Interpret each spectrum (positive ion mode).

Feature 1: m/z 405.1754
405.172 (100, precursor), 89.060 (65, C4H9O2+), 71.049 (26, C4H7O+), 133.086 (23), 135.011 (23), 319.137 (20, C12H24NaO8+ loss of C4H6O2), 347.168 (17, C14H28NaO8+ loss of C2H2O2), 177.112 (10), 109.005 (8), 153.021 (6), 87.044 (6, C4H7O2+), 79.054 (5, C6H7+), 153.031 (4), 166.090 (4), 67.016 (2), 363.162 (2), 179.036 (2), 144.076 (2), 73.029 (2), 261.130 (2), 99.044 (1), 325.095 (1), 90.063 (1), 305.156 (1), 109.065 (1), 315.157 (1), 175.096 (1), 393.208 (1)
[M+Na]+ of C16H30O10; best candidate, uncertain: CC(=O)OCCOCCOCCOCCOCCOCCOCC(=O)O. Estimated probability 0.55. It comes off at 2.9 min.
Candidates for C16H30O10 [M+Na]+, with the chance of each: CC(=O)OCCOCCOCCOCCOCCOCCOCC(=O)O, p=0.55; other, p=0.45

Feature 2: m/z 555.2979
555.302 (100, precursor), 523.273 (7, C22H44NaO12+ loss of CH4O), 496.245 (3), 497.249 (1), 81.034 (1, C5H5O+), 524.278 (1), 83.049 (1, C5H7O+), 89.060 (1, C4H9O2+), 79.054 (1, C6H7+)
Likely formula C23H48O13 ([M+Na]+, ion C23H48NaO13+). Another ion of the same compound would help confirm this. Estimated probability 0.79. It comes off at 2.9 min.

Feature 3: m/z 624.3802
87.044 (100, C4H7O2+), 89.060 (56, C4H9O2+), 133.086 (29), 113.060 (24, C6H9O2+), 81.034 (21, C5H5O+), 83.049 (19, C5H7O+), 95.049 (15, C6H7O+), 79.054 (15, C6H7+), 131.071 (11, C6H11O3+), 131.085 (11, C10H11+), 81.070 (11, C6H9+), 67.055 (9, C5H7+), 97.065 (8, C6H9O+), 91.054 (8, C7H7+), 73.029 (8, C3H5O2+), 105.070 (7, C8H9+), 93.070 (6, C7H9+), 95.086 (6, C7H11+), 73.065 (6, C4H9O+), 55.055 (6, C4H7+), 123.080 (5, C8H11O+), 69.034 (5, C4H5O+), 157.086 (5, C8H13O3+), 119.085 (5, C9H11+), 103.039 (5, C4H7O3+), 447.347 (5), 107.049 (5, C7H7O+), 177.112 (5)
Ion formula probably C26H58NO15+. Another ion of the same compound would help confirm this. Estimated probability 0.85. It comes off at 2.9 min.

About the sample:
Acquired on: Q Exactive
This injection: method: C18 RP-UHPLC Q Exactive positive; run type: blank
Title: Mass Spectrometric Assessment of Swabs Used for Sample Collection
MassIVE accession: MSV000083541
